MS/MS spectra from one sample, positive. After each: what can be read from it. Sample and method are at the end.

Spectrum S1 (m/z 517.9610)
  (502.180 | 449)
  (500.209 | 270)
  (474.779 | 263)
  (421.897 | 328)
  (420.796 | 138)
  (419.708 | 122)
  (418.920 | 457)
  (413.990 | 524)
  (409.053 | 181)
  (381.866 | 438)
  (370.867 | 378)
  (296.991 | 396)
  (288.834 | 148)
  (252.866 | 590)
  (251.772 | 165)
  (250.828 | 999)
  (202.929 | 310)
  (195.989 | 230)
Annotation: Reads as inorganic or metal-containing ion. (p = 0.65). RT 8.2 min.

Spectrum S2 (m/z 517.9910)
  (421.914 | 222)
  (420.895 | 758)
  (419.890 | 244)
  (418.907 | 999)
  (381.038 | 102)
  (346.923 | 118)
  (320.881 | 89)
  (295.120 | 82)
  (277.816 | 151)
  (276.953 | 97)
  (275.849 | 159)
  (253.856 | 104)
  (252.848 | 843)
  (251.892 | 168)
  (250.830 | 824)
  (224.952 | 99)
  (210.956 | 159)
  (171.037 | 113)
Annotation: Reads as inorganic or metal-containing ion. (p = 0.65). RT 8.0 min.

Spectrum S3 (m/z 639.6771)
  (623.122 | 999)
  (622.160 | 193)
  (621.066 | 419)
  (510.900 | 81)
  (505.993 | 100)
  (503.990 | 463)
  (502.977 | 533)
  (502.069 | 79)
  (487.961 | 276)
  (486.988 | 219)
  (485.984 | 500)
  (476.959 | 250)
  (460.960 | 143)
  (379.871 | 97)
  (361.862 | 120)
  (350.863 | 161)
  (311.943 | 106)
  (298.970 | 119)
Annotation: Reads as inorganic or metal-containing ion. (p = 0.65). RT 4.9 min.

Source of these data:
Sample origin: Fungi
MS platform: amaZon X
Preparation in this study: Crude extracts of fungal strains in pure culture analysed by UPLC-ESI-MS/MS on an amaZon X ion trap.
Material: crude extract of pure fungal culture
Method: UPLC-ESI-MS/MS, amaZon X
Setting: root endosphere isolate
Dataset: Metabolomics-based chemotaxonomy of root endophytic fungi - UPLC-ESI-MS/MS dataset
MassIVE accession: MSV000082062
